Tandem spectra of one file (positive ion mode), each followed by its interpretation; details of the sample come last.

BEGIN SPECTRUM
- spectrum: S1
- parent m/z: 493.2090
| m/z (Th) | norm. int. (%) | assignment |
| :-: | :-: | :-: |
| 181.050 | 41 | C9H9O4+ |
| 191.088 | 10 |  |
| 197.080 | 18 | C10H13O4+ |
| 199.052 | 14 |  |
| 199.070 | 11 |  |
| 209.117 | 13 | C12H17O3+ |
| 211.076 | 38 | C14H11O2+ |
| 223.075 | 22 | C15H11O2+ |
| 225.088 | 20 |  |
| 225.112 | 10 | C12H17O4+ |
| 229.078 | 10 |  |
| 229.150 | 20 |  |
| 233.073 | 22 |  |
| 236.087 | 14 |  |
| 243.070 | 10 | C7H15O9+ |
| 247.098 | 12 | C14H15O4+ |
| 249.114 | 10 | C14H17O4+ |
| 251.104 | 20 |  |
| 253.089 | 15 |  |
| 253.116 | 14 |  |
| 260.107 | 12 |  |
| 265.134 | 12 |  |
| 267.152 | 18 |  |
| 275.098 | 14 | C8H19O10+ |
| 277.120 | 21 |  |
| 278.124 | 13 |  |
| 284.151 | 11 |  |
| 293.104 | 22 | C15H17O6+ |
| 295.131 | 71 | C19H19O3+ |
| 303.083 | 10 |  |
| 313.144 | 100 | C19H21O4+ |
| 314.142 | 14 |  |
| 331.154 | 19 | C19H23O5+ |
| 347.141 | 20 |  |
| 360.181 | 11 |  |
| 460.063 | 10 |  |
END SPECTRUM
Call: Tentative composition C25H33O10+. A better scan would help confirm this. Estimated probability 0.73. tR 165 s.

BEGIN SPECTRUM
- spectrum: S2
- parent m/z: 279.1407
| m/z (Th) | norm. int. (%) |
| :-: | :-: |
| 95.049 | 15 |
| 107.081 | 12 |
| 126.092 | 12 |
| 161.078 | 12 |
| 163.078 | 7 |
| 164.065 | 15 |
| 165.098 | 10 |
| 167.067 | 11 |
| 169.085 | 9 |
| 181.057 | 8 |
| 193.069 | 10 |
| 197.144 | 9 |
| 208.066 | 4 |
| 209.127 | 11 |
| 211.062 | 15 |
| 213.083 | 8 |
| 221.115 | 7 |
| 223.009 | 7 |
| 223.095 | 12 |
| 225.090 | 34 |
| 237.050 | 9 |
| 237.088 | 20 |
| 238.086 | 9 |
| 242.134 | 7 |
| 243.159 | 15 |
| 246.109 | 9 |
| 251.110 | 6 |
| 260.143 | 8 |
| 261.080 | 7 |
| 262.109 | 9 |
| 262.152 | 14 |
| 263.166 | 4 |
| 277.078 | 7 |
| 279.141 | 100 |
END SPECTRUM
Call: Precursor loses C2H4 to 251.110. Small ions: 107.081 C3H11N2O2+. Formula: undetermined. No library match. tR 164 s.

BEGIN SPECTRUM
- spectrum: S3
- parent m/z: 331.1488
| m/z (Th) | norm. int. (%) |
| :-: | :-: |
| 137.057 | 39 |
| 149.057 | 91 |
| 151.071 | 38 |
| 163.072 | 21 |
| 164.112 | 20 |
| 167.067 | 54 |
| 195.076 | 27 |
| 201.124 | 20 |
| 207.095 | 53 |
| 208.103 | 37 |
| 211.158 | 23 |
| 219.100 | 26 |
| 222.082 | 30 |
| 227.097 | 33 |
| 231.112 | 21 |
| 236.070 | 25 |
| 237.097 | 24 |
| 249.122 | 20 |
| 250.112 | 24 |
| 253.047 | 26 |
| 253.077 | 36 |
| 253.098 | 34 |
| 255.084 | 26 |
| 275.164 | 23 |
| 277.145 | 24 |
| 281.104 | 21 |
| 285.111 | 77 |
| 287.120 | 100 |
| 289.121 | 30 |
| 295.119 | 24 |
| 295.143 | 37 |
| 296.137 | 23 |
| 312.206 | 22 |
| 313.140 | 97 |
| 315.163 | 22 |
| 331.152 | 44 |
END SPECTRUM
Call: Precursor loses H2O to 313.140. Formula: undetermined. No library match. tR 162 s.

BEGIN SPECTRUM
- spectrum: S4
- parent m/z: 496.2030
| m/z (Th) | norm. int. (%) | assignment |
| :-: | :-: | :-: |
| 115.041 | 26 |  |
| 133.048 | 33 |  |
| 154.065 | 23 | C11H8N+ |
| 166.061 | 14 |  |
| 169.041 | 11 |  |
| 170.060 | 15 | C11H8NO+ |
| 171.102 | 15 | C9H15O3+ |
| 181.038 | 10 |  |
| 185.081 | 100 | C9H13O4+ |
| 186.074 | 15 |  |
| 197.092 | 24 |  |
| 206.016 | 10 | C2H8NO10+ |
| 223.101 | 10 |  |
| 225.080 | 11 |  |
| 227.088 | 20 |  |
| 235.082 | 12 | C9H15O7+ |
| 236.077 | 13 | C8H14NO7+ |
| 251.093 | 23 |  |
| 251.140 | 9 |  |
| 255.134 | 19 |  |
| 259.029 | 12 | C6H11O11+ |
| 267.106 | 19 | C10H19O8+ |
| 273.035 | 10 |  |
| 279.119 | 18 |  |
| 284.156 | 11 |  |
| 292.113 | 10 |  |
| 296.121 | 10 |  |
| 299.101 | 14 |  |
| 299.147 | 14 | C15H23O6+ |
| 317.126 | 36 |  |
| 341.275 | 12 |  |
| 347.126 | 12 |  |
| 383.174 | 13 |  |
| 416.227 | 10 |  |
| 433.180 | 10 |  |
| 449.117 | 13 |  |
END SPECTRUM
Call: Composition C20H34NO13+; not identified further. A better scan would help confirm this. Estimated probability 0.96. tR 134 s.

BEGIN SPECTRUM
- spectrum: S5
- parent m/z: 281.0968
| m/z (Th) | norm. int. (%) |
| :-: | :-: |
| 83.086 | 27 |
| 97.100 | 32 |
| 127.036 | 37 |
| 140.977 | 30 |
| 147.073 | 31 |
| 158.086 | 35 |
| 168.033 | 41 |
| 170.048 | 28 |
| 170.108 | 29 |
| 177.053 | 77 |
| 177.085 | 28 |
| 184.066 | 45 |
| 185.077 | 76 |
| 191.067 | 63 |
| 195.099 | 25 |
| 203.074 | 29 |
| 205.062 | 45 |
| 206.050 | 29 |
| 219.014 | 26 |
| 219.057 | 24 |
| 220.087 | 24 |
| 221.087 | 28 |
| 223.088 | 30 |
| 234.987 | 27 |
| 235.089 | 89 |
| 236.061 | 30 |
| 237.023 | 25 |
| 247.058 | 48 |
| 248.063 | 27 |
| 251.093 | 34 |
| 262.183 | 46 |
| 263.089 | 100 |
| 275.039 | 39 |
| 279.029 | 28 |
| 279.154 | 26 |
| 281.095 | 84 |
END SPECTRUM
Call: Small ions: 97.100 C7H13+, 83.086 C6H11+. Formula: undetermined. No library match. tR 136 s.

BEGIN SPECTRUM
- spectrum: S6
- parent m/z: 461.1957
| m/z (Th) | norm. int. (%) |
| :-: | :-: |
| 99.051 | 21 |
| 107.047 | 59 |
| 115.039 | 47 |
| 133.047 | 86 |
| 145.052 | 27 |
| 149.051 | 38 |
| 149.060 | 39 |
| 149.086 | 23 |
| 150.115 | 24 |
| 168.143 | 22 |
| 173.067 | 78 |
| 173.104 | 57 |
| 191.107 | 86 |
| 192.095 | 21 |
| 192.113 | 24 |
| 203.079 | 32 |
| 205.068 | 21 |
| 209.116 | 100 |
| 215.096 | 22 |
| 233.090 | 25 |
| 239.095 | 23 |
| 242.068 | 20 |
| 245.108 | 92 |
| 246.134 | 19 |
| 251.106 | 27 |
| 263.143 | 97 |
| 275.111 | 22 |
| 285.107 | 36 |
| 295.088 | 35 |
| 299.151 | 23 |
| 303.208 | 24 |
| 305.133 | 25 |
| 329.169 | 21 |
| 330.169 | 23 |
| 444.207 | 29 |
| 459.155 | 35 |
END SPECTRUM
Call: Small ions: 115.039 C5H7O3+. Formula: undetermined. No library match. tR 150 s.

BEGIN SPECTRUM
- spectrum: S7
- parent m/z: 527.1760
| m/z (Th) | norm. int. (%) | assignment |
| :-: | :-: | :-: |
| 139.074 | 4 |  |
| 139.107 | 5 |  |
| 153.053 | 4 |  |
| 155.027 | 4 |  |
| 155.063 | 5 |  |
| 165.060 | 5 |  |
| 167.072 | 6 |  |
| 181.049 | 100 | C9H9O4+ |
| 182.055 | 15 |  |
| 185.081 | 24 | C9H13O4+ |
| 186.079 | 7 |  |
| 189.056 | 4 |  |
| 197.084 | 4 |  |
| 199.058 | 15 |  |
| 219.095 | 9 |  |
| 220.089 | 4 |  |
| 220.112 | 5 |  |
| 253.987 | 4 |  |
| 265.143 | 5 | C15H21O4+ |
| 266.159 | 4 |  |
| 267.127 | 4 |  |
| 267.157 | 16 | C15H23O4+ |
| 273.069 | 4 |  |
| 281.099 | 4 |  |
| 281.135 | 11 |  |
| 283.113 | 4 | C21H15O+ |
| 283.154 | 11 | C15H23O5+ |
| 294.106 | 4 |  |
| 306.077 | 4 |  |
| 325.086 | 12 |  |
| 343.102 | 23 | C15H19O9+ |
| 343.218 | 4 |  |
| 344.102 | 8 |  |
| 365.101 | 4 |  |
| 524.340 | 4 |  |
| 525.288 | 39 |  |
END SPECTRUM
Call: Likely formula C24H30O13 ([M+H]+, ion C24H31O13+). Estimated probability 0.83. tR 167 s.
Ranked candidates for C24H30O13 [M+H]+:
- COc1cc(C(=O)OCC2OC(Oc3cc(OC)c(OC)c(OC)c3)C(O)C(O)C2O)cc(OC)c1O (0.20)
- COc1cc(OC)c(OC2OC(COC(=O)c3cc(OC)c(O)c(OC)c3)C(O)C(O)C2O)c(OC)c1 (in silico) (0.03)
- none of these (0.77)

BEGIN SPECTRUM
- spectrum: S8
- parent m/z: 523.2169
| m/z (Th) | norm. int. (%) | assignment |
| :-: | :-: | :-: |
| 95.009 | 8 |  |
| 175.085 | 13 |  |
| 181.048 | 20 | C9H9O4+ |
| 183.048 | 10 | C5H11O7+ |
| 196.099 | 8 |  |
| 205.050 | 10 | C11H9O4+ |
| 209.122 | 9 |  |
| 219.103 | 100 | C13H15O3+ |
| 220.108 | 15 |  |
| 237.122 | 8 |  |
| 239.034 | 8 |  |
| 250.139 | 7 |  |
| 265.141 | 9 | C15H21O4+ |
| 275.037 | 8 |  |
| 281.138 | 24 | C15H21O5+ |
| 283.149 | 10 | C22H19+ |
| 284.104 | 9 |  |
| 285.081 | 8 | C9H17O10+ |
| 295.123 | 18 |  |
| 295.150 | 10 | C23H19+ |
| 297.169 | 7 | C16H25O5+ |
| 298.101 | 9 |  |
| 307.158 | 9 |  |
| 309.116 | 7 | C12H21O9+ |
| 309.138 | 8 |  |
| 314.210 | 7 |  |
| 335.178 | 7 |  |
| 351.092 | 13 | C13H19O11+ |
| 358.146 | 8 |  |
| 383.104 | 9 |  |
| 432.159 | 10 |  |
| 432.185 | 8 |  |
| 480.477 | 9 |  |
| 507.213 | 7 |  |
| 520.347 | 9 |  |
| 521.138 | 10 |  |
END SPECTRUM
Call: Tentative composition C26H35O11+. Estimated probability 0.59. tR 167 s.
Ranked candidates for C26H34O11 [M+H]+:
- Isolariciresinol 9'-O-glucoside, COc1cc(C2c3cc(O)c(OC)cc3CC(CO)C2COC2OC(CO)C(O)C(O)C2O)ccc1O (0.08)
- Isolariciresinol 9-O-glucoside, COc1cc(C2c3cc(O)c(OC)cc3CC(COC3OC(CO)C(O)C(O)C3O)C2CO)ccc1O (0.04)
- none of these (0.88)

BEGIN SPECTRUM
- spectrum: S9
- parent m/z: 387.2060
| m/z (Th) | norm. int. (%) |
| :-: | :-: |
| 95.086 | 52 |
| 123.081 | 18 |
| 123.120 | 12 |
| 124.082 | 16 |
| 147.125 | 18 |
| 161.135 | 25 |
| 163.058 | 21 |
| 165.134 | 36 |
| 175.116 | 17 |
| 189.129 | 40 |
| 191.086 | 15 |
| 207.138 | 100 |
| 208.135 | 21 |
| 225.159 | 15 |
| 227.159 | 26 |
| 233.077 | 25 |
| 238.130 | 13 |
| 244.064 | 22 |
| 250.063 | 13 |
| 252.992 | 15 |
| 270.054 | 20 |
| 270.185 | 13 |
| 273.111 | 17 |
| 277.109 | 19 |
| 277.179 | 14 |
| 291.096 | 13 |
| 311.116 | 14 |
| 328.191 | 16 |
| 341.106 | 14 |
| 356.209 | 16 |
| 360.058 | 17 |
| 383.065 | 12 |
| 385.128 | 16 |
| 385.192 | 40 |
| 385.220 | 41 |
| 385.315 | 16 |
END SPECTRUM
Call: Small ions: 123.081 C8H11O+, 95.086 C7H11+. Formula: undetermined. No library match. tR 142 s.

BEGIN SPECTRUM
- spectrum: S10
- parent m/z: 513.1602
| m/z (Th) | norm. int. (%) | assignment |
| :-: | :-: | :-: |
| 124.049 | 4 |  |
| 163.075 | 5 | C10H11O2+ |
| 167.037 | 4 |  |
| 168.075 | 4 |  |
| 173.132 | 5 | C13H17+ |
| 181.049 | 100 | C9H9O4+ |
| 182.052 | 10 |  |
| 199.052 | 3 |  |
| 206.116 | 3 |  |
| 206.979 | 5 |  |
| 211.081 | 3 |  |
| 237.104 | 8 |  |
| 239.062 | 4 |  |
| 256.095 | 4 |  |
| 256.128 | 4 |  |
| 266.145 | 4 |  |
| 267.103 | 5 |  |
| 267.152 | 10 |  |
| 274.103 | 4 |  |
| 281.097 | 3 |  |
| 283.168 | 6 | C19H23O2+ |
| 291.002 | 4 |  |
| 295.135 | 4 |  |
| 299.096 | 4 |  |
| 299.148 | 3 |  |
| 313.107 | 6 | C18H17O5+ |
| 315.080 | 4 |  |
| 325.096 | 4 |  |
| 333.163 | 4 |  |
| 343.101 | 5 | C15H19O9+ |
| 353.113 | 4 |  |
| 363.068 | 4 |  |
| 495.191 | 4 |  |
| 510.314 | 3 |  |
| 511.155 | 4 |  |
| 513.159 | 6 |  |
END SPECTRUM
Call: Likely formula C23H28O13 ([M+H]+, ion C23H29O13+). Estimated probability 0.75. tR 167 s.
Ranked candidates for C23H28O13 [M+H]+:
- COc1cc(O)cc(OC)c1OC1OC(COC(=O)c2c(OC)cc(O)cc2OC)C(O)C(O)C1O (0.17)
- COc1cc(C(=O)OCC2OC(Oc3cc(O)c(OC)c(OC)c3)C(O)C(O)C2O)cc(OC)c1O (0.10)
- COc1cc(C(=O)OCC2OC(Oc3c(OC)cc(O)cc3OC)C(O)C(O)C2O)cc(OC)c1O (0.04)
- none of these (0.69)

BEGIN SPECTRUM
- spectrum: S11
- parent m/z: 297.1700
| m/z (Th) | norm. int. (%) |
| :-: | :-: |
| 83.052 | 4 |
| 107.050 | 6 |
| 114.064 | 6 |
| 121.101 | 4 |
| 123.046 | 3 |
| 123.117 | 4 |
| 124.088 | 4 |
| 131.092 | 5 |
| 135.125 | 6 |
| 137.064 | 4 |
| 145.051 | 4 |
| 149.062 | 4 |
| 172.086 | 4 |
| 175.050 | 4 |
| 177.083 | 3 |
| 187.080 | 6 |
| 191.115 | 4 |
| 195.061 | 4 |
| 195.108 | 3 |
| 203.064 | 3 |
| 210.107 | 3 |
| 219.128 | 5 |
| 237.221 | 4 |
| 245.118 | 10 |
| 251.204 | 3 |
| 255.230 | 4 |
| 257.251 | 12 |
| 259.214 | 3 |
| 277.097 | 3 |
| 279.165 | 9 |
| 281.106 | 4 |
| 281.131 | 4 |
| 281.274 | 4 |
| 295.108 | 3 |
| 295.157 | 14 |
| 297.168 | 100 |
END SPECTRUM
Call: Small ions: 123.117 C9H15+, 107.050 C7H7O+. Formula: undetermined. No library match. tR 155 s.

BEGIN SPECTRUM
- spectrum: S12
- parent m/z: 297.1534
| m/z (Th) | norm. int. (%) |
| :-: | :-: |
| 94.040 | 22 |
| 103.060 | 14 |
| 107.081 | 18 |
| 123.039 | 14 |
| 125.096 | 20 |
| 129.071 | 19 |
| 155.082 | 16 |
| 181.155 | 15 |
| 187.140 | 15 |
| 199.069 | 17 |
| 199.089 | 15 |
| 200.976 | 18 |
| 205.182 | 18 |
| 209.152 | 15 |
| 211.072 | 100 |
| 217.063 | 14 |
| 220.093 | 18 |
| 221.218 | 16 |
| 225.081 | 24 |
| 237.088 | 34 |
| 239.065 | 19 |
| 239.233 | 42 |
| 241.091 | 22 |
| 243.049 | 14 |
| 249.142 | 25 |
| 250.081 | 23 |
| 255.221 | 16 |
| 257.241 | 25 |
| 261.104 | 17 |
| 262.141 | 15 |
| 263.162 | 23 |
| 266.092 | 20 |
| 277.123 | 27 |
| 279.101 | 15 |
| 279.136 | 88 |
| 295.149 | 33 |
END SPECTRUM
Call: Precursor loses C4H8 to 241.091. Formula: undetermined. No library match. tR 159 s.

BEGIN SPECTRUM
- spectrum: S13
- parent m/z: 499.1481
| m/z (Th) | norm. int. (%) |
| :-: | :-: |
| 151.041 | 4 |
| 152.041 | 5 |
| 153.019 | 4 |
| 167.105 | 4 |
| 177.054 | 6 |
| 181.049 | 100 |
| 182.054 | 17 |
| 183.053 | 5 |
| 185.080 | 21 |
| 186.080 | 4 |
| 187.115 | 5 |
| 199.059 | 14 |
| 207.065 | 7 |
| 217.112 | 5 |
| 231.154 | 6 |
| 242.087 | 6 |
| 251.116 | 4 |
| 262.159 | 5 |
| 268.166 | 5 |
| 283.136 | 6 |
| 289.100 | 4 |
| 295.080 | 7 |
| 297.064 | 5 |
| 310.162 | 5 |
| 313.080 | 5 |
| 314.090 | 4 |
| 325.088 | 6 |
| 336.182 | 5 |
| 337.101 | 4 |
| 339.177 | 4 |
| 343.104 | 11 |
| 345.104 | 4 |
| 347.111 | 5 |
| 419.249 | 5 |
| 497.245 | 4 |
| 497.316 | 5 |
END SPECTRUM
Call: Candidate ion formulas, none certain: C20H27N4O9S+, score 0.11. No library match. tR 165 s.

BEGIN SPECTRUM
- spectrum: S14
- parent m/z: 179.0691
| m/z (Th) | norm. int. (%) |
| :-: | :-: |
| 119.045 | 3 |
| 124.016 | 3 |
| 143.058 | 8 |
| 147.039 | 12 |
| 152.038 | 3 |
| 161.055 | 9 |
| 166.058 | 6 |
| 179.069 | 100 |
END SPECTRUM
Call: Tentative composition C10H11O3+. A better scan would help confirm this. tR 180 s.

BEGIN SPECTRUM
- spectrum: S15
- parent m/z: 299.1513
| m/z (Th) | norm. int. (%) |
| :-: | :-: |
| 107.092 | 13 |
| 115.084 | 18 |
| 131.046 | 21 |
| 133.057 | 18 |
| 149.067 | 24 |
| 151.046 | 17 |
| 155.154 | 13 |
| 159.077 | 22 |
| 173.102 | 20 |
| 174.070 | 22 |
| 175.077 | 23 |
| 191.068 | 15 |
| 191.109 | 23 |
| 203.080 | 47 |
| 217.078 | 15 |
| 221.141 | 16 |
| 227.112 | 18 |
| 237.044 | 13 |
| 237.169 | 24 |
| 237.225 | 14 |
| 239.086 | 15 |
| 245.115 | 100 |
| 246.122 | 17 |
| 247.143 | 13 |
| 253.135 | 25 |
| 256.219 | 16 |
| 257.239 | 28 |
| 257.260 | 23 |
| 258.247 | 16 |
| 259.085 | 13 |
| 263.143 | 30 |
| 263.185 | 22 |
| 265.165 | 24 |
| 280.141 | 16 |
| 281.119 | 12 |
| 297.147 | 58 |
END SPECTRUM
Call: Precursor loses H2S to 265.165. Small ions: 173.102 C6H13N4O2+, 155.154 C9H19N2+. Formula: undetermined. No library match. tR 143 s.

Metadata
MS platform: maXis
Study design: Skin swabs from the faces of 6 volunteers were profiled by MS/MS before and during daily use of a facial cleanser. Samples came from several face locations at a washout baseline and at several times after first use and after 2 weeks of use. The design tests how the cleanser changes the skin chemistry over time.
Run type: blank
Dataset: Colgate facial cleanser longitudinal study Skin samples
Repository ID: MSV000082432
